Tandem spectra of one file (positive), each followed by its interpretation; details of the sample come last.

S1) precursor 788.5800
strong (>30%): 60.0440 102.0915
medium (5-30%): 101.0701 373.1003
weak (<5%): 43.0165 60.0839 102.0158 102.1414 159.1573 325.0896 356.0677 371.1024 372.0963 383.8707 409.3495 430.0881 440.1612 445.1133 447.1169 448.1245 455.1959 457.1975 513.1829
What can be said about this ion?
Fragments with one fitting formula: 102.0915 C5H12NO+, 60.0440 C2H6NO+. Elutes at 7.8 min.

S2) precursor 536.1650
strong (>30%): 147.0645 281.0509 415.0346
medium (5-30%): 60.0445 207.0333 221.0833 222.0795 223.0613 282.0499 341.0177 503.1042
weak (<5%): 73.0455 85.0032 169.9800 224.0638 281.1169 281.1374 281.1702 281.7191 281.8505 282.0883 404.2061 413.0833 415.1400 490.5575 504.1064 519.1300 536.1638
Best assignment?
Reads as siloxane background ion. (p = 0.95). Elutes at 7.7 min.

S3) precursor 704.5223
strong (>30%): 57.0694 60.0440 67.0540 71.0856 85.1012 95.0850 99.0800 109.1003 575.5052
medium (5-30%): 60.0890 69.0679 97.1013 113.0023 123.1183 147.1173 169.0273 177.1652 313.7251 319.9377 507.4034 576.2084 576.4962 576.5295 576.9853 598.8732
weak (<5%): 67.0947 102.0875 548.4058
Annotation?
Ion formula probably C38H75NO8P+. Likely class: Glycerophospholipids. (p = 0.80). Elutes at 8.4 min.
Peak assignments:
- m/z 57.0694 C4H9+
- m/z 67.0540 C5H7+
- m/z 71.0856 C5H11+
- m/z 85.1012 C6H13+
- m/z 95.0850 C7H11+
- m/z 97.1013 C7H13+
- m/z 99.0800 C6H11O+
- m/z 109.1003 C8H13+
- m/z 147.1173 C11H15+
- m/z 507.4034 C31H55O5+
- m/z 576.4962 C36H66NO4+

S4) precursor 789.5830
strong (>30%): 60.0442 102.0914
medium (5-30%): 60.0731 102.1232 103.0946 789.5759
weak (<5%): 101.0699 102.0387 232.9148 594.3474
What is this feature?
Fragments with one fitting formula: 102.0914 C5H12NO+, 60.0442 C2H6NO+. Elutes at 7.4 min.

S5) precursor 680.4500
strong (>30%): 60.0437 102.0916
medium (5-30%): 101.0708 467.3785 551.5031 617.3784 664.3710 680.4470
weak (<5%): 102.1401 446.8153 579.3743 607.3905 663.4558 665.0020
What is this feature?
Fragments with one fitting formula: 102.0916 C5H12NO+, 101.0708 C4H9N2O+, 60.0437 C2H6NO+. Elutes at 8.8 min.

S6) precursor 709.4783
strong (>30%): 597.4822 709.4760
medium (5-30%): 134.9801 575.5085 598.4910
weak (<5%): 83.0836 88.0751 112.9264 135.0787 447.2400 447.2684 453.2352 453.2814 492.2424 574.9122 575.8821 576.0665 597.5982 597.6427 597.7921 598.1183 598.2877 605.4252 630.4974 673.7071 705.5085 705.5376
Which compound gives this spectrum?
C38H71NaO8P+; most likely C38H71O8P as [M+Na]+. No structure assigned. Likely class: Glycerophospholipids. This scan alone may not settle the call. (p = 0.89). Elutes at 8.0 min.
Peak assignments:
- m/z 453.2352 C22H39NaO6P+
- m/z 598.4910 C37H67NaO4+•
- m/z 709.4760 precursor
Structure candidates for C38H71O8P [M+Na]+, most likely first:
- CCCCCC=CCC=CCCCCCCCC(=O)OC(COC(=O)CCCCCCCCCCCCCCC)COP(=O)(O)OC, p=0.24
- CCCCCCC=CCC=CCCCCCCCC(=O)OC(COC(=O)CCCCCCCCCCCCCC)COP(=O)(O)OC, p=0.06
- CCCCC=CCC=CCCCCCCCC(=O)OC(COC(=O)CCCCCCCCCCCCCCCC)COP(=O)(O)OC, p=0.04
- CCCCCC=CCC=CCCCCCCCCCC(=O)OC(COC(=O)CCCCCCCCCCCCC)COP(=O)(O)OC, p=0.04
- none of these, p=0.62

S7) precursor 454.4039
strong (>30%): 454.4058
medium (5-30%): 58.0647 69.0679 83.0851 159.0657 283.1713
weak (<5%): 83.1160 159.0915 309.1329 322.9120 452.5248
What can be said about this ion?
Ion formula probably C31H52NO+. This scan alone may not settle the call. (p = 0.72). Elutes at 8.0 min.
Peak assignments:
- m/z 58.0647 C3H8N+
- m/z 83.0851 C6H11+
- m/z 454.4058 precursor
Structure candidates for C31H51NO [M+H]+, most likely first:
- CON=C1CCC2(C)C3=C(CCC2C1(C)C)C1(C)CCC(C(C)CCC=C(C)C)C1(C)CC3, p=0.12
- C=C(C)C(C)CCC(C)C1CCC2(C)C3CCC4C(C)C(=NOC)CCC45CC35CCC12C, p=0.03
- none of these, p=0.85

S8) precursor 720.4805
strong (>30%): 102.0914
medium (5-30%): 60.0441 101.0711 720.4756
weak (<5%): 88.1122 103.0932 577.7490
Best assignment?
Candidate ion formulas, none certain: C39H66N3O9+, score 0.54. If C39H66N3O9+: peaks explained: 102.0914 C5H12NO+, 101.0711 C4H9N2O+, 60.0441 C2H6NO+. Elutes at 8.4 min.

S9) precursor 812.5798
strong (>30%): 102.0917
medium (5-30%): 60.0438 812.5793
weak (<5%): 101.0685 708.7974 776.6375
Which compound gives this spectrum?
Fragments with one fitting formula: 102.0917 C5H12NO+, 60.0438 C2H6NO+. Elutes at 7.8 min.

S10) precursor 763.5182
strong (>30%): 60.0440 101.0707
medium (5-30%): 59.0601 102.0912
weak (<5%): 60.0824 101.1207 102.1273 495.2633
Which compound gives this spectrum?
Fragments with one fitting formula: 102.0912 C5H12NO+, 101.0707 C4H9N2O+, 60.0440 C2H6NO+, 59.0601 C2H7N2+. Elutes at 8.6 min.

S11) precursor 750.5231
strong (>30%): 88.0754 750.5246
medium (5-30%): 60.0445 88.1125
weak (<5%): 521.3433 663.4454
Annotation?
Fragments with one fitting formula: 88.1125 C5H14N+, 88.0754 C4H10NO+, 60.0445 C2H6NO+. Elutes at 8.6 min.

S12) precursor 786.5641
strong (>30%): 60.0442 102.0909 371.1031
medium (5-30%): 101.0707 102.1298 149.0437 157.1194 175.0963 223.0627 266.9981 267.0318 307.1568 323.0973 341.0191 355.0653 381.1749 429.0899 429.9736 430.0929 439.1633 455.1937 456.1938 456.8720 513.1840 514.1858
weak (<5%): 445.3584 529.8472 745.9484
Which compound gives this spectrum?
A weak lead: PS 37:1, C43H82NO10P, [M+H-H2O]+. This scan alone may not settle the call. (p = 0.66). Elutes at 7.8 min.
Peak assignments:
- m/z 60.0442 C2H6NO+
- m/z 102.0909 C5H12NO+
- m/z 149.0437 C5H9O5+
- m/z 175.0963 C8H15O4+
- m/z 307.1568 C20H21NO2+•

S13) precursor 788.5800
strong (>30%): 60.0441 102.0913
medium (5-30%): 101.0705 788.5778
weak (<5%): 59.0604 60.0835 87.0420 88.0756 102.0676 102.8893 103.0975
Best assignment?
Fragments with one fitting formula: 102.0913 C5H12NO+, 101.0705 C4H9N2O+, 60.0441 C2H6NO+. Elutes at 8.6 min.

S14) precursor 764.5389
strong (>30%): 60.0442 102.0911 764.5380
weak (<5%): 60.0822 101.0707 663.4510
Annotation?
Fragments with one fitting formula: 102.0911 C5H12NO+, 60.0442 C2H6NO+. Elutes at 8.6 min.

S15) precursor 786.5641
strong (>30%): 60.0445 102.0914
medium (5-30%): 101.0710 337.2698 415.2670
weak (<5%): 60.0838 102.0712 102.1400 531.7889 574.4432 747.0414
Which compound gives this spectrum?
Ion formula probably C43H81NO9P+. This scan alone may not settle the call. (p = 0.79). Elutes at 8.4 min.

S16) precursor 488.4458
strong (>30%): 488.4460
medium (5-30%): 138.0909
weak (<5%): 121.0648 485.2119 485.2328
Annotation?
Tentatively N-Tetracosanoyltyramine, CCCCCCCCCCCCCCCCCCCCCCCC(=O)NCCc1ccc(O)cc1 or a related isomer (C32H57NO2, [M+H]+). (p = 0.57). Elutes at 7.3 min.
Peak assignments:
- m/z 121.0648 C8H9O+
- m/z 138.0909 C8H12NO+
- m/z 488.4460 precursor
Structure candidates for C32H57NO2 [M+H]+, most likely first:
- N-Tetracosanoyltyramine, CCCCCCCCCCCCCCCCCCCCCCCC(=O)NCCc1ccc(O)cc1, p=0.57
- none of these, p=0.43

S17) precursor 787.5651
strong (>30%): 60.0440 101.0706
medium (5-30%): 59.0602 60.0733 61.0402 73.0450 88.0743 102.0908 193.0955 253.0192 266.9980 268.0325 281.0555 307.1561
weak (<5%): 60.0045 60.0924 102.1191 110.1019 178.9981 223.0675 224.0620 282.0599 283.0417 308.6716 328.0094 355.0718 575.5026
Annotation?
Fragments with one fitting formula: 102.0908 C5H12NO+, 101.0706 C4H9N2O+, 60.0440 C2H6NO+, 59.0602 C2H7N2+. Elutes at 7.8 min.

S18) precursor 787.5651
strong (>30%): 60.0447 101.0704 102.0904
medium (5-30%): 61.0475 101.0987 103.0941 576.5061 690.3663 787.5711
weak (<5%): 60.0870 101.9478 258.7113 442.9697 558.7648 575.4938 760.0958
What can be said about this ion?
Ion formula probably C43H81NO9P+. The selected precursor is its M+1 isotope peak. (p = 0.71). Elutes at 8.5 min.

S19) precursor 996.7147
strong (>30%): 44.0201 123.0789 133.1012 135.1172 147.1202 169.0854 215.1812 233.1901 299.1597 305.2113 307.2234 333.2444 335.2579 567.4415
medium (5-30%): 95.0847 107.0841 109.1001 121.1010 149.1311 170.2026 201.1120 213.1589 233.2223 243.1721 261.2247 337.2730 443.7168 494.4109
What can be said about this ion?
Fragments with one fitting formula: 133.1012 C10H13+, 121.1010 C9H13+. Elutes at 8.2 min.

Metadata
Sample origin: Thapsia garganica
Preparation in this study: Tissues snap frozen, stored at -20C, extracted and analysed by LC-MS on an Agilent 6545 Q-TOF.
Project: Thapsia Chemical Defense
